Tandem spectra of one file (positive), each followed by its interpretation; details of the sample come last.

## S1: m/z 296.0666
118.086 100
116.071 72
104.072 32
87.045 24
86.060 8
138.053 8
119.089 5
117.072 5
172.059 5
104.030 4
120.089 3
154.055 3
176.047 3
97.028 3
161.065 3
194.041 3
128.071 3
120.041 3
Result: Small ions: 118.086 C5H12NO2+, 116.071 C5H10NO2+, 104.072 C4H10NO2+, 87.045 C4H7O2+, 86.060 C4H8NO+. Eluted at 18 s.

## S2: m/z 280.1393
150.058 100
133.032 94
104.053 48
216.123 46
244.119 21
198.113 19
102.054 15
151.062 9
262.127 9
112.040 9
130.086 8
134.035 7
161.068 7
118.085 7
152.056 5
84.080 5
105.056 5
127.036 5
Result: Best ion formula, uncertain: C11H22NO7+. Much of the strong signal is not assigned to this ion. Eluted at 22 s.

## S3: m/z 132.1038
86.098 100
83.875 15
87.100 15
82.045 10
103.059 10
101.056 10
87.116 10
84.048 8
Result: Mass differences fit CH2O2 to 86.098. Small ions: 86.098 C5H12N+. Often a marker: 86.098 (leucine or isoleucine immonium); isomers are possible. Eluted at 30 s.

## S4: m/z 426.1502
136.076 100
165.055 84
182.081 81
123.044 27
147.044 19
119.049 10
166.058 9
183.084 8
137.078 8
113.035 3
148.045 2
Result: Ranked ion formulas (unconfirmed): C18H24N3O9+, score 0.30. Eluted at 37 s.

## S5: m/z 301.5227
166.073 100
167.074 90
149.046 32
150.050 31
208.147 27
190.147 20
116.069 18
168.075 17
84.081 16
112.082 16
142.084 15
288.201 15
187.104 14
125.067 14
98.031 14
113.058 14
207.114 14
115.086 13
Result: Small ions: 84.081 C5H10N+. Often a marker: 84.081 (lysine or pipecolate immonium); isomers are possible. Eluted at 47 s.

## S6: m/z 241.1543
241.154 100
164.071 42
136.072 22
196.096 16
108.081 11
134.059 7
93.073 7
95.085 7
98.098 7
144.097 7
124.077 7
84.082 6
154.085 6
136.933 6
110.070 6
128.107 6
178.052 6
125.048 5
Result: Best ion formula, uncertain: C12H21N2O3+. This scan alone may not settle the call. Eluted at 47 s.

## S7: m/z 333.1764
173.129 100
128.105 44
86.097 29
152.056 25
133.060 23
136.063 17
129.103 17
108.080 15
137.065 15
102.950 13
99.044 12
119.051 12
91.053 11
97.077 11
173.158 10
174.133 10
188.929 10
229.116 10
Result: Small ions: 97.077 C5H9N2+, 86.097 C5H12N+. Often a marker: 86.097 (leucine or isoleucine immonium); isomers are possible. Eluted at 49 s.

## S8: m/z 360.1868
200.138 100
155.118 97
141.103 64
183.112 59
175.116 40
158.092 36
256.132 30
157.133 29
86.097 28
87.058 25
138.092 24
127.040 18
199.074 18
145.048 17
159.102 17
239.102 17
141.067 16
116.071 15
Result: Small ions: 116.071 C5H10NO2+, 86.097 C5H12N+. Often a marker: 86.097 (leucine or isoleucine immonium); isomers are possible. Eluted at 50 s.

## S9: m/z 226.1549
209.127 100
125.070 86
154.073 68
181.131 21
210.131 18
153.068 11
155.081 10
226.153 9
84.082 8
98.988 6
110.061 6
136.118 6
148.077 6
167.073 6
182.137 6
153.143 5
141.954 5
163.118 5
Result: C11H20N3O2+; most likely C11H19N3O2 as [M+H]+. No structure assigned. Class: Carboxylic acids and derivatives. Eluted at 54 s.
Annotated peaks: m/z 84.082 C5H10N+; m/z 110.061 C6H8NO+; m/z 125.070 C6H9N2O+; m/z 148.077 C9H10NO+ (C2H10N2O lost); m/z 155.081 C7H11N2O2+ (C4H9N lost); m/z 209.127 C11H17N2O2+ (NH3 lost); m/z 226.153 C11H20N3O2+ (precursor)
Candidates for C11H19N3O2 [M+H]+, with the chance of each: 39% NCCCCC1NC(=O)C2CCCN2C1=O; 61% not listed

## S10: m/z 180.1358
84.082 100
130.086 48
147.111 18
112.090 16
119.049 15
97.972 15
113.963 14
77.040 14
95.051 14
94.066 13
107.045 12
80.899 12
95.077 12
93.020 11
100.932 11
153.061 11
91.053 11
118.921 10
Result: Small ions: 84.082 C5H10N+. Often a marker: 84.082 (lysine or pipecolate immonium); isomers are possible. Eluted at 57 s.

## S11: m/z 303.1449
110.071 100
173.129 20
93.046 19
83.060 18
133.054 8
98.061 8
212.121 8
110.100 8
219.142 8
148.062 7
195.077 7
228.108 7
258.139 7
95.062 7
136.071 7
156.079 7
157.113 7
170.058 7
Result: Best ion formula, uncertain: C15H19N4O3+. Eluted at 57 s.
Annotated peaks: m/z 83.060 C4H7N2+; m/z 98.061 C5H8NO+; m/z 110.071 C5H8N3+; m/z 136.071 C3H10N3O3+; m/z 195.077 C9H11N2O3+
Candidates for C15H18N4O3 [M+H]+, with the chance of each: 39% Histidinyl-Phenylalanine, NC(Cc1cnc[nH]1)C(=O)NC(Cc1ccccc1)C(=O)O; 4% Phe-his, NC(Cc1ccccc1)C(=O)NC(Cc1cnc[nH]1)C(=O)O; 57% not listed

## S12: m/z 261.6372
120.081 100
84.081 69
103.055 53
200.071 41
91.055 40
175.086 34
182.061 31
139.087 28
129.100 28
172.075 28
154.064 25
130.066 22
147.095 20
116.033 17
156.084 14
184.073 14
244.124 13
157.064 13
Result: No confident match or formula. Eluted at 59 s.

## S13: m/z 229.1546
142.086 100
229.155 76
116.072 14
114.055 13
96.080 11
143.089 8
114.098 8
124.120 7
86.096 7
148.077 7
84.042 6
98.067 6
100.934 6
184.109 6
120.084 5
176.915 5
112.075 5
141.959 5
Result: C11H21N2O3+; most likely C11H20N2O3 as [M+H]+. No structure assigned. Eluted at 59 s.
Annotated peaks: m/z 86.096 C5H12N+; m/z 96.080 C6H10N+; m/z 112.075 C6H10NO+; m/z 114.055 C5H8NO2+; m/z 116.072 C5H10NO2+; m/z 142.086 C7H12NO2+ (C4H9NO lost); m/z 148.077 C9H10NO+ (C2H11NO2 lost); m/z 229.155 C11H21N2O3+ (precursor)

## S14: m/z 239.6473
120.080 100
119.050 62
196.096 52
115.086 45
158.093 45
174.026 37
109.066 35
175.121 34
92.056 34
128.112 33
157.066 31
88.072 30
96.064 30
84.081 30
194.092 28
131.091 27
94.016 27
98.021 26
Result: Unassigned. Eluted at 59 s.

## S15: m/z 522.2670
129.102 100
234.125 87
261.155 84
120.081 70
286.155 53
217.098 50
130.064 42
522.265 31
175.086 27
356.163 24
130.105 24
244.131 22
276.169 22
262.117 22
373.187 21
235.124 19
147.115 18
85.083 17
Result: Unassigned. Eluted at 60 s.

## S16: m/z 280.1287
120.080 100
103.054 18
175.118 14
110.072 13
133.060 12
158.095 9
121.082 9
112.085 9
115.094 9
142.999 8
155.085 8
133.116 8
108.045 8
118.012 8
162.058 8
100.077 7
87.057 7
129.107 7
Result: C13H18N3O4+; most likely C13H17N3O4 as [M+H]+. No structure assigned. This scan alone may not settle the call. Eluted at 61 s.
Annotated peaks: m/z 103.054 C8H7+; m/z 108.045 C6H6NO+; m/z 110.072 C5H8N3+; m/z 133.060 C4H9N2O3+; m/z 155.085 C12H11+
Candidates for C13H17N3O4 [M+H]+, with the chance of each: 14% Phe-Asn, NC(=O)CC(NC(=O)C(N)Cc1ccccc1)C(=O)O; 5% Phe-Gly-Gly, NC(Cc1ccccc1)C(=O)NCC(=O)NCC(=O)O; 81% not listed

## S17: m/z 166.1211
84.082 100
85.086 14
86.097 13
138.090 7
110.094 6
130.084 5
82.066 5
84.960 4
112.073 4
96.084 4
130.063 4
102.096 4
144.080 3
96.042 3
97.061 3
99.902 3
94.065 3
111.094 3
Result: Small ions: 86.097 C5H12N+, 84.082 C5H10N+. Often a marker: 84.082 (lysine or pipecolate immonium); isomers are possible. Eluted at 62 s.

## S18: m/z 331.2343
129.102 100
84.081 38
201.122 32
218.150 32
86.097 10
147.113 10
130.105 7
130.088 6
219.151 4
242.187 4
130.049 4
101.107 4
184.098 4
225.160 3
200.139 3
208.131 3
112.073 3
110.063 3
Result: [M+H]+ of C15H30N4O4; a weak lead is Lys-Leu-Ala, CC(C)CC(NC(=O)C(N)CCCCN)C(=O)NC(C)C(=O)O or something close to it. Eluted at 63 s.
Annotated peaks: m/z 84.081 C5H10N+; m/z 86.097 C5H12N+; m/z 147.113 C6H15N2O2+; m/z 201.122 C9H17N2O3+; m/z 218.150 C9H20N3O3+; m/z 242.187 C12H24N3O2+ (C3H7NO2 lost)

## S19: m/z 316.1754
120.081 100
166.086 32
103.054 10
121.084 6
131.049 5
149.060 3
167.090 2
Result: Ranked ion formulas (unconfirmed): C15H26NO6+, score 0.78. If C15H26NO6+: peaks explained: 166.086 C9H12NO2+, 131.049 C9H7O+, 103.054 C8H7+. Eluted at 73 s.

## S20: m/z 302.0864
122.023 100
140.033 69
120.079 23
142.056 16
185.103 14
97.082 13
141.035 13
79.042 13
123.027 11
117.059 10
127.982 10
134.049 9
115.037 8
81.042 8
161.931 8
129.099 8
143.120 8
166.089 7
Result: Best ion formula, uncertain: C12H16NO8+. Eluted at 78 s.
Annotated peaks: m/z 122.023 C6H4NO2+; m/z 140.033 C6H6NO3+

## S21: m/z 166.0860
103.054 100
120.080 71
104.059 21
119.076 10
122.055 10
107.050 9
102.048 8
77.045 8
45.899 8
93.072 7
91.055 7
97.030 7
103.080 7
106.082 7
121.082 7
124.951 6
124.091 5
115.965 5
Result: [M+H]+ of C9H11NO2, probably Phenylalanine, NC(Cc1ccccc1)C(=O)O. This scan alone may not settle the call. Eluted at 100 s.
Annotated peaks: m/z 91.055 C7H7+ benzyl/tropylium; m/z 97.030 C5H5O2+ (C4H7N lost); m/z 103.054 C8H7+ (CH5NO2 lost); m/z 107.050 C7H7O+ (C2H5NO lost)
Candidates for C9H11NO2 [M+H]+, with the chance of each: 73% Phenylalanine, NC(Cc1ccccc1)C(=O)O; 6% 2-amino-2-cyclohepta-2,4,6-trien-1-ylacetic acid, NC(C(=O)O)C1C=CC=CC=C1; 21% not listed

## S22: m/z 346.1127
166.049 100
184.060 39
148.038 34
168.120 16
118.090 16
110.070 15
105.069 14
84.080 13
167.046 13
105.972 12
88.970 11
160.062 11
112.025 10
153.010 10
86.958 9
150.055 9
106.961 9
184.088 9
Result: Ion formula C14H20NO9+; adduct and structure open. This scan alone may not settle the call. Eluted at 106 s.
Annotated peaks: m/z 84.080 C5H10N+; m/z 105.069 C8H9+; m/z 112.025 CH6NO5+; m/z 150.055 C8H8NO2+; m/z 160.062 C6H10NO4+; m/z 166.049 C8H8NO3+; m/z 184.060 C8H10NO4+

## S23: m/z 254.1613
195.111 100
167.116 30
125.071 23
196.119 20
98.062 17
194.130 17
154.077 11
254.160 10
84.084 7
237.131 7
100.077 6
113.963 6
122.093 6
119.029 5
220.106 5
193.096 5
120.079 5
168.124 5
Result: [M+H]+ of C11H19N5O2; a weak lead is Verpacamide A, NC(N)=NCCCC1NC(=O)C2CCCN2C1=O or something close to it. Class: Carboxylic acids and derivatives. Eluted at 124 s.
Annotated peaks: m/z 122.093 C3H12N3O2+; m/z 125.071 C6H9N2O+; m/z 168.124 C7H14N5+ (C4H6O2 lost); m/z 193.096 C10H13N2O2+ (CH7N3 lost); m/z 194.130 C10H16N3O+ (CH4N2O lost); m/z 196.119 C8H14N5O+ (C3H6O lost); m/z 254.160 C11H20N5O2+ (precursor)
Candidates for C11H19N5O2 [M+H]+, with the chance of each: 63% Verpacamide A, NC(N)=NCCCC1NC(=O)C2CCCN2C1=O; 37% not listed

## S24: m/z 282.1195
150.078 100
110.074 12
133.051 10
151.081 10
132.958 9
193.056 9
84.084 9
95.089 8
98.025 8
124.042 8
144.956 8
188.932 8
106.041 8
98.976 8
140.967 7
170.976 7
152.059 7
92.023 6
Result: Best ion formula, uncertain: C11H16N5O4+. Class: Purine nucleosides. Eluted at 125 s.
Annotated peaks: m/z 92.023 C4H2N3+; m/z 106.041 C5H4N3+; m/z 150.078 C6H8N5+

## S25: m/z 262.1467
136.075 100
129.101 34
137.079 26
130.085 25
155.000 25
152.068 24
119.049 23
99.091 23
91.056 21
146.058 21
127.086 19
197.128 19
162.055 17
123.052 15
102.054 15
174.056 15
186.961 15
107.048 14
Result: Small ions: 102.054 C4H8NO2+. Eluted at 126 s.

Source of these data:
Organism: Solanum tuberosum
Instrument: maXis Impact
Material: potato tuber
Method: C18 reversed-phase, positive polarity, maXis Impact
Strain: Russet Burbank
Flesh color: White
Treatment: Baked
Title: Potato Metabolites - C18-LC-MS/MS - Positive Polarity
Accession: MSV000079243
